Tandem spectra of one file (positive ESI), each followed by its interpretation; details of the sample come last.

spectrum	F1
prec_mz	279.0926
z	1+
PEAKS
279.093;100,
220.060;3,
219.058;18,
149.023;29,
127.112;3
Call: Ion formula C18H16OP+; adduct and structure open. A better scan would help confirm this. RT 6.1 min.

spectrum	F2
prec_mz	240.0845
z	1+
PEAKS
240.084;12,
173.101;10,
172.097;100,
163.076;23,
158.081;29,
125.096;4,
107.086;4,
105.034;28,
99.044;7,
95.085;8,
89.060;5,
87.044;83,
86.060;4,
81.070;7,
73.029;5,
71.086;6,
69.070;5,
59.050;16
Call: By mass alone: 89.060 C4H9O2+, 87.044 C4H7O2+, 81.070 C6H9+, 73.029 C3H5O2+, 71.086 C5H11+, 59.050 C3H7O+. RT 5.2 min.

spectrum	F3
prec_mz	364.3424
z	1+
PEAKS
347.318;8 "C20H43O4+",
158.964;4,
152.100;5,
151.097;88 "C6H15O4+",
133.086;20,
109.101;3,
107.070;7 "C4H11O3+",
95.086;4 "C7H11+",
90.977;9,
90.063;4,
89.060;100,
85.101;22 "C6H13+",
83.086;4,
81.070;4,
73.029;3,
71.086;35 "C5H11+",
69.070;4,
57.070;29 "C4H9+"
Call: [M+NH4]+ of C20H42O4; a weak lead is 2-[2-(2-tetradecoxyethoxy)ethoxy]ethanol, CCCCCCCCCCCCCCOCCOCCOCCO or something close to it. Class: Organooxygen compounds. RT 5.0 min.
Structure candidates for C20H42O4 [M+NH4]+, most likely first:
- 2-[2-(2-tetradecoxyethoxy)ethoxy]ethanol, CCCCCCCCCCCCCCOCCOCCOCCO 0.70
- not listed 0.30

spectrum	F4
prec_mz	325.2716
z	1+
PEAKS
325.272;89 "precursor",
307.264;41 "C20H35O2+",
307.190;78,
149.133;42 "C11H17+",
135.117;53 "C10H15+",
121.101;56,
109.101;67 "C8H13+",
107.086;59 "C8H11+",
99.080;39 "C6H11O+",
97.101;76 "C7H13+",
97.065;47 "C6H9O+",
95.086;85 "C7H11+",
85.101;45 "C6H13+",
83.086;74 "C6H11+",
81.070;77 "C6H9+",
71.086;94 "C5H11+",
69.070;74 "C5H9+",
57.070;100 "C4H9+"
Call: Best ion formula, uncertain: C20H37O3+. A better scan would help confirm this. RT 5.0 min.

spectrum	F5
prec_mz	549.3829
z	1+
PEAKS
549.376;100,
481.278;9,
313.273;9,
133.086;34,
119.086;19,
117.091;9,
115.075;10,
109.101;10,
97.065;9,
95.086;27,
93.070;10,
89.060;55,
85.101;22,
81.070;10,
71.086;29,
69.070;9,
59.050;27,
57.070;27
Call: By mass alone: 119.086 C9H11+, 109.101 C8H13+, 95.086 C7H11+, 93.070 C7H9+, 89.060 C4H9O2+, 85.101 C6H13+, 81.070 C6H9+, 71.086 C5H11+, 69.070 C5H9+, 59.050 C3H7O+, 57.070 C4H9+. Candidate ion formulas, none certain: C29H57O7S+ 0.11. RT 5.0 min.

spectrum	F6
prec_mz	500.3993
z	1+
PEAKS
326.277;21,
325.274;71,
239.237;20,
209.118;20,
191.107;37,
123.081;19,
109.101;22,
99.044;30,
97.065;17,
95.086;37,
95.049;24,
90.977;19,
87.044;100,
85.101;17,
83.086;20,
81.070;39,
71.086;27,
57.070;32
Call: By mass alone: 109.101 C8H13+, 95.086 C7H11+, 87.044 C4H7O2+, 85.101 C6H13+, 83.086 C6H11+, 81.070 C6H9+, 71.086 C5H11+, 57.070 C4H9+. RT 5.2 min.

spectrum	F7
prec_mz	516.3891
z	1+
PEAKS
516.390;21 "precursor",
481.353;55 "C28H49O6+",
311.258;33 "C19H35O3+",
245.138;39 "C12H21O5+",
227.128;100 "C12H19O4+",
189.112;36 "C9H17O4+",
183.102;24 "C10H15O3+",
125.096;56,
109.101;21 "C8H13+",
97.101;46 "C7H13+",
95.085;35 "C7H11+",
95.049;20 "C6H7O+",
87.044;37 "C4H7O2+",
83.086;22 "C6H11+",
81.070;33 "C6H9+",
67.055;22 "C5H7+",
59.050;29 "C3H7O+",
57.070;22 "C4H9+"
Call: Best ion formula, uncertain: C28H54NO7+. RT 5.0 min.

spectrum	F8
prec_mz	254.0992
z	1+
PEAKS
254.100;12 "precursor",
194.078;3,
186.112;2,
173.100;8,
172.097;100 "C8H14NO3+",
87.044;68 "C4H7O2+",
86.060;2
Call: [M+Na]+ of C10H17NO5; best candidate, uncertain: 2-[acetyl(2-acetyloxyethyl)amino]ethyl acetate, CC(=O)OCCN(CCOC(C)=O)C(C)=O. Class: Carboxylic acids and derivatives. RT 6.0 min.
Structure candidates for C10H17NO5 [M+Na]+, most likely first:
- 2-[acetyl(2-acetyloxyethyl)amino]ethyl acetate, CC(=O)OCCN(CCOC(C)=O)C(C)=O 0.65
- not listed 0.35

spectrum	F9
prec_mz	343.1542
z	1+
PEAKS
281.248;2,
164.079;10,
163.076;100 "C10H11O2+",
133.086;3,
107.967;2,
106.037;6,
105.034;73 "C7H5O+",
95.086;2,
90.977;2,
89.060;4,
81.070;2,
80.948;4
Call: [M+H]+ of C20H22O5; best candidate, uncertain: Di(propylene glycol) dibenzoate, CC(COCC(C)OC(=O)c1ccccc1)OC(=O)c1ccccc1. Class: Benzene and substituted derivatives. RT 5.4 min.
Structure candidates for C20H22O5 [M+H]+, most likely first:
- Di(propylene glycol) dibenzoate, CC(COCC(C)OC(=O)c1ccccc1)OC(=O)c1ccccc1 0.60
- 2-(2-benzoyloxypropoxy)propyl benzoate, CC(COC(=O)c1ccccc1)OCC(C)OC(=O)c1ccccc1 0.11
- 3-(3-benzoyloxypropoxy)propyl benzoate, O=C(OCCCOCCCOC(=O)c1ccccc1)c1ccccc1 0.10
- 2-(1-benzoyloxypropan-2-yloxy)propyl benzoate, CC(COC(=O)c1ccccc1)OC(C)COC(=O)c1ccccc1 0.09
- not listed 0.10

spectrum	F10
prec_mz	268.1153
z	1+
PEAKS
268.116;24 "precursor",
249.148;5,
209.118;11,
187.116;10,
186.113;100 "C9H16NO3+",
173.100;5,
172.097;71 "C8H14NO3+",
158.964;6,
121.101;5,
101.060;66 "C5H9O2+",
99.044;6 "C5H7O2+",
98.984;21,
95.086;9 "C7H11+",
90.977;19,
87.044;53 "C4H7O2+",
81.070;8 "C6H9+",
73.029;5 "C3H5O2+",
69.070;5 "C5H9+"
Call: C11H19NNaO5+; most likely C11H19NO5 as [M+Na]+. No structure assigned. Class: Carboxylic acids and derivatives. Another ion of the same compound would help confirm this. RT 5.4 min.

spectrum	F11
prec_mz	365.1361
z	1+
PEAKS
365.136;100 "precursor",
347.316;4,
243.099;4 "C13H16NaO3+",
165.112;21,
151.097;5 "C6H15O4+",
133.086;6,
109.101;3 "C8H13+",
104.079;2,
103.075;40 "C5H11O2+",
97.101;3 "C7H13+",
95.085;4 "C7H11+",
89.060;14,
87.044;3 "C4H7O2+",
85.101;12 "C6H13+",
73.029;7 "C3H5O2+",
71.086;18 "C5H11+",
59.050;23 "C3H7O+",
57.070;17 "C4H9+"
Call: Best ion formula, uncertain: C20H22NaO5+. This spectrum alone may not be enough to confirm it. RT 5.1 min.

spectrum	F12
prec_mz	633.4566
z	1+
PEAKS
633.450;80 "precursor",
226.952;29,
165.091;10 "C10H13O2+",
158.965;21,
133.101;10 "C10H13+",
133.086;58 "C6H13O3+",
121.065;21 "C8H9O+",
119.086;11 "C9H11+",
107.086;18 "C8H11+",
95.086;26 "C7H11+",
93.070;18 "C7H9+",
90.977;28,
89.060;100 "C4H9O2+",
87.044;21 "C4H7O2+",
85.101;21 "C6H13+",
81.070;11 "C6H9+",
71.086;39 "C5H11+",
57.070;41 "C4H9+"
Call: C32H66NaO10+; most likely C32H66O10 as [M+Na]+. No structure assigned. Another ion of the same compound would help confirm this. RT 5.0 min.

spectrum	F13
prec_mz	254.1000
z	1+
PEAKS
254.099;13 "precursor",
194.078;6 "C8H13NNaO3+",
186.113;2,
173.100;8,
172.097;100 "C8H14NO3+",
95.085;2,
88.047;2,
87.044;61 "C4H7O2+",
86.060;2
Call: [M+Na]+ of C10H17NO5; best candidate, uncertain: 2-[acetyl(2-acetyloxyethyl)amino]ethyl acetate, CC(=O)OCCN(CCOC(C)=O)C(C)=O. Class: Carboxylic acids and derivatives. RT 5.8 min.
Structure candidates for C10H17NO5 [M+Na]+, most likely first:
- 2-[acetyl(2-acetyloxyethyl)amino]ethyl acetate, CC(=O)OCCN(CCOC(C)=O)C(C)=O 0.65
- not listed 0.35

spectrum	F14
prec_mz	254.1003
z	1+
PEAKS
254.100;13 "precursor",
194.079;7 "C8H13NNaO3+",
186.113;7 "C9H16NO3+",
173.100;9,
172.097;100 "C8H14NO3+",
109.101;3,
107.085;2,
101.060;6 "C5H9O2+",
97.101;3,
95.086;4 "C7H11+",
88.048;3,
87.044;62 "C4H7O2+",
86.060;3,
83.086;2,
81.070;4,
71.086;3,
69.070;4,
57.070;3
Call: [M+Na]+ of C10H17NO5; best candidate, uncertain: 2-[acetyl(2-acetyloxyethyl)amino]ethyl acetate, CC(=O)OCCN(CCOC(C)=O)C(C)=O. Class: Carboxylic acids and derivatives. RT 5.1 min.
Structure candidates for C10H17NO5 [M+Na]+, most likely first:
- 2-[acetyl(2-acetyloxyethyl)amino]ethyl acetate, CC(=O)OCCN(CCOC(C)=O)C(C)=O 0.63
- not listed 0.37

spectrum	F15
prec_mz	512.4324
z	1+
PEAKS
221.153;14 "C14H21O2+",
193.122;6 "C12H17O2+",
181.122;12 "C11H17O2+",
175.112;6 "C12H15O+",
163.112;23 "C11H15O+",
152.079;10,
151.075;100 "C9H11O2+",
145.101;17 "C11H13+",
139.075;8 "C8H11O2+",
135.117;6 "C10H15+",
121.101;7,
119.086;9 "C9H11+",
109.065;26 "C7H9O+",
99.044;10 "C5H7O2+",
97.065;9 "C6H9O+",
95.086;6 "C7H11+",
95.049;7 "C6H7O+",
81.070;16 "C6H9+"
Call: Best ion formula, uncertain: C30H58NO5+. A better scan would help confirm this. RT 5.6 min.

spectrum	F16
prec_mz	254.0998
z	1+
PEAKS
254.100;12 "precursor",
194.079;5 "C8H13NNaO3+",
186.113;2,
173.101;9,
172.097;100 "C8H14NO3+",
87.044;53 "C4H7O2+"
Call: [M+Na]+ of C10H17NO5; best candidate, uncertain: 2-[acetyl(2-acetyloxyethyl)amino]ethyl acetate, CC(=O)OCCN(CCOC(C)=O)C(C)=O. Class: Carboxylic acids and derivatives. RT 5.6 min.
Structure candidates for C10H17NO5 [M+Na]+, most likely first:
- 2-[acetyl(2-acetyloxyethyl)amino]ethyl acetate, CC(=O)OCCN(CCOC(C)=O)C(C)=O 0.65
- not listed 0.35

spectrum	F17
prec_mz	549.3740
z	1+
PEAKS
549.375;100 "precursor",
497.734;1,
293.134;1,
209.080;11,
199.131;2 "C9H20NaO3+",
133.086;3,
123.042;2 "C5H8NaO2+",
117.091;2 "C6H13O2+",
107.085;2 "C8H11+",
97.101;1 "C7H13+",
95.086;2 "C7H11+",
89.060;9,
85.101;2 "C6H13+",
73.065;1 "C4H9O+",
71.086;5 "C5H11+",
69.070;1 "C5H9+",
59.050;2 "C3H7O+",
57.070;7 "C4H9+"
Call: C30H54NaO7+; most likely C30H54O7 as [M+Na]+. No structure assigned. Another ion of the same compound would help confirm this. RT 5.5 min.

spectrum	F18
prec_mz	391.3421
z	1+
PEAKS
195.123;18 "C8H19O5+",
177.112;5,
151.097;6 "C6H15O4+",
149.024;15,
133.086;33,
107.070;8 "C4H11O3+",
97.101;3,
95.086;2,
90.063;4,
89.060;100,
87.044;12 "C4H7O2+",
85.101;17 "C6H13+",
83.086;3,
73.065;4 "C4H9O+",
71.086;32 "C5H11+",
69.070;3,
57.070;28 "C4H9+"
Call: [M+H]+ of C22H46O5; a weak lead is 2-[2-[2-(2-tetradecoxyethoxy)ethoxy]ethoxy]ethanol, CCCCCCCCCCCCCCOCCOCCOCCOCCO or something close to it. Class: Organooxygen compounds. RT 5.1 min.
Structure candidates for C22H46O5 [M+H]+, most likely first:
- 2-[2-[2-(2-tetradecoxyethoxy)ethoxy]ethoxy]ethanol, CCCCCCCCCCCCCCOCCOCCOCCOCCO 0.65
- not listed 0.35

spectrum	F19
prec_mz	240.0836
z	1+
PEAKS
172.097;100 "C8H14NO3+",
167.079;4,
158.082;25 "C7H12NO3+",
133.086;7 "C6H13O3+",
107.993;3,
99.044;4 "C5H7O2+",
90.977;4,
89.060;26 "C4H9O2+",
87.044;87 "C4H7O2+",
86.060;5 "C4H8NO+",
73.029;5 "C3H5O2+",
71.094;3,
51.041;3
Call: C9H15NNaO5+; most likely C9H15NO5 as [M+Na]+. No structure assigned. Another ion of the same compound would help confirm this. RT 6.1 min.

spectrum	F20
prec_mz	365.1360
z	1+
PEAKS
365.135;100 "precursor",
289.822;8,
223.995;6,
219.174;7,
176.864;6,
141.814;5,
137.881;7,
89.060;11,
73.029;15 "C3H5O2+",
71.086;6 "C5H11+",
69.070;7 "C5H9+",
57.070;11 "C4H9+"
Call: [M+Na]+ of C20H22O5; best candidate, uncertain: Di(propylene glycol) dibenzoate, CC(COCC(C)OC(=O)c1ccccc1)OC(=O)c1ccccc1. Class: Benzene and substituted derivatives. Another ion of the same compound would help confirm this. RT 5.9 min.

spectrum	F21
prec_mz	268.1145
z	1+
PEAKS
268.114;20 "precursor",
249.149;3,
215.921;2,
209.117;3,
208.095;4,
195.124;3,
187.117;5,
186.112;100 "C9H16NO3+",
173.100;3,
172.097;77 "C8H14NO3+",
147.150;2,
119.086;3,
101.060;55 "C5H9O2+",
99.044;2,
98.984;24,
89.060;4,
87.044;43 "C4H7O2+",
73.029;13 "C3H5O2+"
Call: C11H19NNaO5+; most likely C11H19NO5 as [M+Na]+. No structure assigned. Another ion of the same compound would help confirm this. RT 6.1 min.

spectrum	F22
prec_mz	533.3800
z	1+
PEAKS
533.381;100 "precursor",
313.272;11 "C19H37O3+",
277.141;8 "C14H22NaO4+",
249.109;29 "C12H18NaO4+",
185.154;8 "C11H21O2+",
84.108;4,
74.106;6,
57.070;5 "C4H9+"
Call: C30H54NaO6+; most likely C30H54O6 as [M+Na]+. No structure assigned. A better scan would help confirm this. RT 5.6 min.

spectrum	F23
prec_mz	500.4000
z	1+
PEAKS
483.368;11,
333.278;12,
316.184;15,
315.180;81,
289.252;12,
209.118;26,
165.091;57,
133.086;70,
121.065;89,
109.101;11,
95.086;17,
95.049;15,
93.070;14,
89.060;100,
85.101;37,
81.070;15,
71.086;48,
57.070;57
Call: By mass alone: 109.101 C8H13+, 95.086 C7H11+, 93.070 C7H9+, 89.060 C4H9O2+, 85.101 C6H13+, 81.070 C6H9+, 71.086 C5H11+, 57.070 C4H9+. RT 5.0 min.

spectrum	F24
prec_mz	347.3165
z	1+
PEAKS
151.097;29 "C6H15O4+",
133.086;17,
107.070;6 "C4H11O3+",
90.063;5,
89.060;100,
87.044;3,
85.101;18 "C6H13+",
83.086;2,
71.086;29 "C5H11+",
69.070;3,
57.070;28 "C4H9+"
Call: Best ion formula, uncertain: C20H43O4+. RT 5.1 min.
Structure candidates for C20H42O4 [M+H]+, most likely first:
- 2-[2-(2-tetradecoxyethoxy)ethoxy]ethanol, CCCCCCCCCCCCCCOCCOCCOCCO 0.43
- not listed 0.57

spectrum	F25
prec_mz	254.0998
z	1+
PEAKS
254.100;14 "precursor",
194.079;7 "C8H13NNaO3+",
186.113;5 "C9H16NO3+",
184.889;4,
173.101;9,
172.097;100 "C8H14NO3+",
101.060;3,
88.047;2,
87.044;55 "C4H7O2+",
86.060;3
Call: [M+Na]+ of C10H17NO5; best candidate, uncertain: 2-[acetyl(2-acetyloxyethyl)amino]ethyl acetate, CC(=O)OCCN(CCOC(C)=O)C(C)=O. Class: Carboxylic acids and derivatives. RT 5.5 min.
Structure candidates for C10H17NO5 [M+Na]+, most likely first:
- 2-[acetyl(2-acetyloxyethyl)amino]ethyl acetate, CC(=O)OCCN(CCOC(C)=O)C(C)=O 0.65
- not listed 0.35

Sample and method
Source: Homo sapiens
Acquired on: Q Exactive
Method: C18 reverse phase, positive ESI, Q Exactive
Material: oral cavity swab
Extract: ethanol-water (9:1)
Time: day 2
MassIVE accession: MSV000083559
